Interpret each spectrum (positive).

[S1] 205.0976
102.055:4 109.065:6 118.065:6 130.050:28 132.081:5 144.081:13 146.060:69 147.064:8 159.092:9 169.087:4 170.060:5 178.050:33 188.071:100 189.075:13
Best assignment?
[M+H]+ of C11H12N2O2, probably Tryptophan, NC(Cc1c[nH]c2ccccc12)C(=O)O. Likely class: Indoles and derivatives. Estimated probability 0.82. tR 173 s.
Chance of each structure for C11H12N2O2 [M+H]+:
  Tryptophan, NC(Cc1c[nH]c2ccccc12)C(=O)O, p=82%
  none of these, p=18%
Assigned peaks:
  188.071 = C11H10NO2+ (loss of NH3)
  170.060 = C11H8NO+ (loss of H2O + NH3)
  159.092 = C10H11N2+ tryptophan immonium
  146.060 = C9H8NO+ (loss of C2H5NO)
  144.081 = C10H10N+ (loss of CH3NO2)
  132.081 = C9H10N+ (*Cc1c[nH]c2ccccc12)
  118.065 = C8H8N+ (*c1c[nH]c2ccccc12)
  109.065 = C7H9O+ (loss of C4H4N2O)

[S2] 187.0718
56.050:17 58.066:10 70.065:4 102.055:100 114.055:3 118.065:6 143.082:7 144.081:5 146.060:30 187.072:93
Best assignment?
Ion formula probably C7H11N2O4+. Estimated probability 0.60. tR 168 s.
Chance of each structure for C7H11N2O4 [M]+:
  O=C(O)C[N+]1(CC(=O)O)C=NCC1, p=11%
  none of these, p=89%
Assigned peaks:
  187.072 = C7H11N2O4+ precursor
  143.082 = C6H11N2O2+ (loss of CO2)
  102.055 = C4H8NO2+ (loss of C3H3NO2)
  70.065 = C4H8N+
  58.066 = C3H8N+
  56.050 = C3H6N+

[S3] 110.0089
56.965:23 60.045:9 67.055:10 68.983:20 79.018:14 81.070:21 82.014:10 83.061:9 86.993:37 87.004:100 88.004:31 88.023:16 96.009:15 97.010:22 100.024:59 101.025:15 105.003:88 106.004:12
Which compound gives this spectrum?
Probably not a sample metabolite as such: magnesium adduct ion, MgC3H4NO2+. Estimated probability 0.94. tR 184 s.

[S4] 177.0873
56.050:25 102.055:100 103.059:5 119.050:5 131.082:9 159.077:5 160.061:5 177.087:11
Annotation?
[M+H]+ of C6H12N2O4, probably Ethylenediaminediacetic acid, O=C(O)CNCCNCC(=O)O. Likely class: Carboxylic acids and derivatives. Estimated probability 0.72. tR 161 s.
Chance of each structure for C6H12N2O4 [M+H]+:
  Ethylenediaminediacetic acid, O=C(O)CNCCNCC(=O)O, p=72%
  2-[2-aminoethyl(carboxymethyl)amino]acetic acid, NCCN(CC(=O)O)CC(=O)O, p=11%
  none of these, p=17%
Assigned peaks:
  177.087 = C6H13N2O4+ precursor
  160.061 = C6H10NO4+ (loss of NH3)
  159.077 = C6H11N2O3+ (loss of H2O)
  131.082 = C5H11N2O2+ (loss of CH2O2)
  102.055 = C4H8NO2+ (*CCNCC(=O)O)
  56.050 = C3H6N+

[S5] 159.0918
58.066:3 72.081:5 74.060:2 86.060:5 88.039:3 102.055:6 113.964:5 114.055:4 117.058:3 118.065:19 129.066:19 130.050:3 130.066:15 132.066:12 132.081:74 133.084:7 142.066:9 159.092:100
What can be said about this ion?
Ion C10H11N2+, likely [M+H]+ of C10H10N2; structure open. Estimated probability 0.75. tR 163 s.
Chance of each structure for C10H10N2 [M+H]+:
  1,2,3,4-tetrahydropyrrolo[2,3-b]indole, c1ccc2c3c([nH]c2c1)NCC3, p=7%
  3-(aziridin-2-yl)-1H-indole, c1ccc2c(C3CN3)c[nH]c2c1, p=5%
  2-(1H-indol-3-yl)ethanimine, N=CCc1c[nH]c2ccccc12, p=4%
  none of these, p=84%
Assigned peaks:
  159.092 = C10H11N2+ precursor
  142.066 = C10H8N+ (loss of NH3)
  132.081 = C9H10N+ (loss of HCN)
  130.066 = C9H8N+ (loss of CH3N)
  118.065 = C8H8N+ (loss of C2H3N)

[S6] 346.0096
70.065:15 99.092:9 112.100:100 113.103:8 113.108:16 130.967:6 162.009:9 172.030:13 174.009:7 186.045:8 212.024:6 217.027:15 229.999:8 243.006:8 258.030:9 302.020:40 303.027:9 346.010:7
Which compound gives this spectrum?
Probably not a sample metabolite as such: iron adduct ion, FeC10H14N2O8+. This scan alone may not settle the call. Estimated probability 0.70. tR 171 s.

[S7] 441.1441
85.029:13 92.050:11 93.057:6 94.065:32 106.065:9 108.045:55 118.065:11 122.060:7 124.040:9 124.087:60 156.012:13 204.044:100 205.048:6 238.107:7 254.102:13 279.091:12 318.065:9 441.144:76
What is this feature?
[M+H]+ of C18H24N4O7S, probably Cc1cc(C)nc(NS(=O)(=O)c2ccc(NC3OC(CO)C(O)C(O)C3O)cc2)n1. Likely class: Benzene and substituted derivatives. Estimated probability 0.72. tR 165 s.
Chance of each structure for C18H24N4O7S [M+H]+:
  Cc1cc(C)nc(NS(=O)(=O)c2ccc(NC3OC(CO)C(O)C(O)C3O)cc2)n1, p=72%
  none of these, p=28%
Assigned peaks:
  441.144 = C18H25N4O7S+ precursor
  318.065 = C12H16NO7S+ (*S(=O)(=O)c1ccc(NC2OC(CO)C(O)C(O)C2O)cc1)
  279.091 = C12H15N4O2S+ (*Nc1ccc(S(=O)(=O)Nc2nc(C)cc(C)n2)cc1)
  254.102 = C12H16NO5+ (*c1ccc(NC2OC(CO)C(O)C(O)C2O)cc1)
  238.107 = C12H16NO4+
  156.012 = C6H6NO2S+
  124.087 = C6H10N3+ (*Nc1nc(C)cc(C)n1)
  124.040 = C6H6NO2+
  122.060 = C7H8NO+
  118.065 = C8H8N+
  108.045 = C6H6NO+
  106.065 = C7H8N+
  94.065 = C6H8N+
  92.050 = C6H6N+
  85.029 = C4H5O2+

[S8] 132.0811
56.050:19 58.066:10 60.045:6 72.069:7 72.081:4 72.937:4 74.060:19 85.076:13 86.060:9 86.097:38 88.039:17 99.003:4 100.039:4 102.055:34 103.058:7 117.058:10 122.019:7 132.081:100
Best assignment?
Ion formula probably C9H10N+. tR 164 s.

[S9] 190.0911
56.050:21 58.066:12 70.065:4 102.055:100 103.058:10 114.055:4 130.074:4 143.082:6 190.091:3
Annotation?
Tentatively 2-[3-(carboxymethyl)imidazolidin-1-yl]acetic acid, O=C(O)CN1CCN(CC(=O)O)C1 (C7H12N2O4, [M+H]+). Likely class: Carboxylic acids and derivatives. What was isolated is the M+1 isotope of that ion. Estimated probability 0.55. tR 176 s.

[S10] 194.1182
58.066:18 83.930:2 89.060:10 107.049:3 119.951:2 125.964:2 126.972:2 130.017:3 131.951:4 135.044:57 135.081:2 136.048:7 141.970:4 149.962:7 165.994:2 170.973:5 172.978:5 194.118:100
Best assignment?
Ion formula probably C11H16NO2+. Estimated probability 0.66. tR 172 s.
Chance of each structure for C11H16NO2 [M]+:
  (3-carboxyphenyl)methyl-trimethylazanium, C[N+](C)(C)Cc1cccc(C(=O)O)c1, p=47%
  (4-carboxyphenyl)methyl-trimethylazanium, C[N+](C)(C)Cc1ccc(C(=O)O)cc1, p=5%
  none of these, p=48%
Assigned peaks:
  194.118 = C11H16NO2+ precursor
  135.044 = C8H7O2+ (loss of C3H9N)
  107.049 = C7H7O+ (loss of C4H9NO)
  58.066 = C3H8N+

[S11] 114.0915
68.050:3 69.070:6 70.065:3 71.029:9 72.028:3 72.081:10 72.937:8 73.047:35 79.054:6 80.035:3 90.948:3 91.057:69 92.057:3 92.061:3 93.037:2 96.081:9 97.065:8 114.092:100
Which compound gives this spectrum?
Ion C6H12NO+, likely [M+H]+ of C6H11NO; structure open. tR 183 s.

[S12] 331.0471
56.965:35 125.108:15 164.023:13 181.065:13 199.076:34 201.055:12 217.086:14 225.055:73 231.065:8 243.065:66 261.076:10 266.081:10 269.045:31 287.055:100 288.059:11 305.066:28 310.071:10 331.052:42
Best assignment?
Probably not a sample metabolite as such: calcium adduct ion, CaC15H15O6+. This scan alone may not settle the call. Estimated probability 0.54. tR 166 s.

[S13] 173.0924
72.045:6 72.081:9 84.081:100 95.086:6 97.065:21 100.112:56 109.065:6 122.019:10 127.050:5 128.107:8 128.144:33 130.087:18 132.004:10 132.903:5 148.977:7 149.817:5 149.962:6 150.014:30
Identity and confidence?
Ion C7H13N2O3+, likely [M+H]+ of C7H12N2O3; structure open. Estimated probability 0.88. tR 170 s.
Assigned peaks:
  130.087 = C6H12NO2+ (loss of HNCO)
  127.050 = C5H7N2O2+ (loss of C2H6O)
  97.065 = C6H9O+ (loss of CH4N2O2)
  84.081 = C5H10N+ (loss of C2H3NO3)
  72.081 = C4H10N+
  72.045 = C3H6NO+

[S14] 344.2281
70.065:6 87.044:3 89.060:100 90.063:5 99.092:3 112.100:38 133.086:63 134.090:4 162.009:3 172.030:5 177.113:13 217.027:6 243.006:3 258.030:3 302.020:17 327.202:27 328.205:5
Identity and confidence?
[M+NH4]+ of C14H30O8, probably heptaethylene glycol, OCCOCCOCCOCCOCCOCCOCCO. Likely class: Organooxygen compounds. Estimated probability 0.90. tR 183 s.
Chance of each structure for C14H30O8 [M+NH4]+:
  heptaethylene glycol, OCCOCCOCCOCCOCCOCCOCCO, p=90%
  none of these, p=10%
Assigned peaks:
  327.202 = C14H31O8+ (loss of NH3)
  177.113 = C8H17O4+ (*CCOCCOCCOCCO)
  133.086 = C6H13O3+ (*CCOCCOCCO)
  89.060 = C4H9O2+ (*CCOCCO)

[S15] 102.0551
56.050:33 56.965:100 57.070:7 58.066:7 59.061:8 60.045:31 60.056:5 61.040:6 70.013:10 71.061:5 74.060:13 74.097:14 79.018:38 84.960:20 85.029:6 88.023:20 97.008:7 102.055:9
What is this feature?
Ion C4H8NO2+, likely [M+H]+ of C4H7NO2; structure open. tR 175 s.

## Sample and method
Species: Rattus norvegicus
MS platform: Q Exactive
This injection: sex: male
Project: Nicotine Feeding Response Metabolomics
